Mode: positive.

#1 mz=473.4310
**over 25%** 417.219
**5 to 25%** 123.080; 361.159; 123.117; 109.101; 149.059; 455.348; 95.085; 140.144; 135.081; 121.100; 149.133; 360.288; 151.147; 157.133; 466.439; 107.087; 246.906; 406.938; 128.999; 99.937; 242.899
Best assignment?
Small ions: 149.133 C11H17+, 140.144 C9H18N+, 135.081 C9H11O+, 123.117 C9H15+, 109.101 C8H13+, 95.085 C7H11+. Retention time: 27.6 min.

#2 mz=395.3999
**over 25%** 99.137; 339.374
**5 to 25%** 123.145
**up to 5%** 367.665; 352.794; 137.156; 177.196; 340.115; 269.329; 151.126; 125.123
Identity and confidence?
Tentative composition C25H51N2O+. This scan alone may not settle the call. Much of the strong signal is not assigned to this ion. Retention time: 27.4 min.

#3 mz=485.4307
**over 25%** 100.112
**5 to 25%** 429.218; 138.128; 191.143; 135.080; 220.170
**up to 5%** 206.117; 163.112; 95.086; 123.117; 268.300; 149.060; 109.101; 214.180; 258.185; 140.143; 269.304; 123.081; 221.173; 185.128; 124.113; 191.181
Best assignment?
Tentative formulas, best first: C28H57N2O4+, score 0.54. If C28H57N2O4+: fragments: 268.300 C18H38N+, 220.170 C14H22NO+, 206.117 C12H16NO2+, 191.143 C13H19O+, 163.112 C11H15O+, 138.128 C9H16N+, 135.080 C9H11O+, 123.117 C9H15+, 100.112 C6H14N+, 95.086 C7H11+. Retention time: 27.8 min.

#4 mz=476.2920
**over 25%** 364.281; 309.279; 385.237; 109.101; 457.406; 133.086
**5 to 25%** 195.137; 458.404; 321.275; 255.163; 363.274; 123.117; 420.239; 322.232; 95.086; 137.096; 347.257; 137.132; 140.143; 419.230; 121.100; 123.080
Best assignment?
Small ions: 140.143 C9H18N+, 123.117 C9H15+, 109.101 C8H13+, 95.086 C7H11+. Retention time: 28.0 min.

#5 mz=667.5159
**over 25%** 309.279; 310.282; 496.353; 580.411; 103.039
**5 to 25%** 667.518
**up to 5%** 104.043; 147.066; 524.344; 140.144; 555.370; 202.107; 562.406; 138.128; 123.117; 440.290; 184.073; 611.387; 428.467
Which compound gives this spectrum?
Reads as inorganic or metal-containing ion. This scan alone may not settle the call. (p = 0.77). Retention time: 27.5 min.

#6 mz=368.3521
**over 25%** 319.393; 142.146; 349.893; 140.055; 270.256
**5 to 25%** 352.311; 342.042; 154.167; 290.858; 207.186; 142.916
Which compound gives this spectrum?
Tentative composition C23H46NO2+. This scan alone may not settle the call. Much of the strong signal is not assigned to this ion. Retention time: 27.6 min.

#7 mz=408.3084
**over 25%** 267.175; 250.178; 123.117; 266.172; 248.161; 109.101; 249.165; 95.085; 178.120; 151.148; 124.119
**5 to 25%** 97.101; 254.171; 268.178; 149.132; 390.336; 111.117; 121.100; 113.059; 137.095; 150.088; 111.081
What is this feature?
Tentative composition C24H42NO4+. This scan alone may not settle the call. Retention time: 27.5 min.

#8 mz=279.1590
**over 25%** 149.023 [C8H5O3+]
**5 to 25%** 111.080 [C7H11O+]
**up to 5%** 95.085 [C7H11+]; 109.101; 123.117; 153.127; 97.101; 107.086; 261.256; 135.117; 121.101; 97.065; 149.133; 137.132; 151.148; 177.163; 125.095; 163.148; 111.117; 93.070; 124.112; 167.142
Best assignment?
Likely formula C16H22O4 ([M+H]+, ion C16H23O4+). Likely class: Benzene and substituted derivatives. (p = 0.95). Retention time: 27.8 min.
Candidates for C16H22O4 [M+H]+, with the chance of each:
Dibutyl phthalate, CCCCOC(=O)c1ccccc1C(=O)OCCCC 30%
Diisobutyl phthalate, CC(C)COC(=O)c1ccccc1C(=O)OCC(C)C 7%
MEHP, CCCCC(CC)COC(=O)c1ccccc1C(=O)O 5%
none of these 58%

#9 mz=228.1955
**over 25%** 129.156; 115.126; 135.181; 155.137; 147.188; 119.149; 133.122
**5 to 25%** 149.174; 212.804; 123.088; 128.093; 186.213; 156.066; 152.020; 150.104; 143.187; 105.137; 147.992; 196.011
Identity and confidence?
Ion formula C13H26NO2+; adduct and structure open. Much of the strong signal is not assigned to this ion. Retention time: 27.4 min.

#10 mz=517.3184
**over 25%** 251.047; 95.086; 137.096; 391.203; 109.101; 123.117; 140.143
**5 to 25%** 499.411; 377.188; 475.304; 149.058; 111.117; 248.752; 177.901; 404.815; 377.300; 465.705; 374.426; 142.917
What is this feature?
Small ions: 140.143 C9H18N+, 123.117 C9H15+, 111.117 C8H15+, 109.101 C8H13+, 95.086 C7H11+. Retention time: 27.9 min.

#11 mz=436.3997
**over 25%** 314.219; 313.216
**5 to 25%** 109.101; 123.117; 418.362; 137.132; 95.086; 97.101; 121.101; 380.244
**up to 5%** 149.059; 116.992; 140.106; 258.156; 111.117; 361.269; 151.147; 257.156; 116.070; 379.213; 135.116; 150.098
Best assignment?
Small ions: 137.132 C10H17+, 123.117 C9H15+, 121.101 C9H13+, 109.101 C8H13+, 97.101 C7H13+, 95.086 C7H11+. Retention time: 27.8 min.

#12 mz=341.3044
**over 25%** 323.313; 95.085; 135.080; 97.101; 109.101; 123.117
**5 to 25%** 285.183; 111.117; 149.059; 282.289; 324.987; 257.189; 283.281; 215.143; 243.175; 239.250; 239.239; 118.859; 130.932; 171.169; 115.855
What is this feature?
Tentative composition C21H41O3+. Retention time: 27.7 min.

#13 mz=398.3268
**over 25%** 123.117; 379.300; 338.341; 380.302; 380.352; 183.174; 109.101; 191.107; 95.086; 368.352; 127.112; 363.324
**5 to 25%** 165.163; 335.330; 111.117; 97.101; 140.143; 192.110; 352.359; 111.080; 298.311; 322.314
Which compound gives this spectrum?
Small ions: 165.163 C12H21+, 140.143 C9H18N+, 123.117 C9H15+, 111.117 C8H15+, 109.101 C8H13+, 97.101 C7H13+, 95.086 C7H11+. Retention time: 27.7 min.

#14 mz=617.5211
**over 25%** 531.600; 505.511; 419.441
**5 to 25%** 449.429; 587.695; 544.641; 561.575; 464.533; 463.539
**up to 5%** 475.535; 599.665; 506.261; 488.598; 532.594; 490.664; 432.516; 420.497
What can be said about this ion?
Reads as inorganic or metal-containing ion. This scan alone may not settle the call. (p = 0.78). Retention time: 28.0 min.

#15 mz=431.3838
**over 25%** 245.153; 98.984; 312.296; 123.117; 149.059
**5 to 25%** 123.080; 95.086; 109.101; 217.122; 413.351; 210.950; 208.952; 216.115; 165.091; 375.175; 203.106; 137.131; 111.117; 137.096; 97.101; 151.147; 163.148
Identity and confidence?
Small ions: 163.148 C12H19+, 123.117 C9H15+, 111.117 C8H15+, 109.101 C8H13+, 97.101 C7H13+, 95.086 C7H11+. Retention time: 27.4 min.

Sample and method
Sample origin: Homo sapiens
Acquired on: LTQ Orbitrap Velos
Study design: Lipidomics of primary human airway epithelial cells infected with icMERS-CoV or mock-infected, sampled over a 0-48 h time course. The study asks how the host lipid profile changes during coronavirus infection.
Material: primary human airway epithelial cells
Method: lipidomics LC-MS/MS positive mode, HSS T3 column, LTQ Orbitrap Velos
Treatment: mock infection
Time: 12 h
Title: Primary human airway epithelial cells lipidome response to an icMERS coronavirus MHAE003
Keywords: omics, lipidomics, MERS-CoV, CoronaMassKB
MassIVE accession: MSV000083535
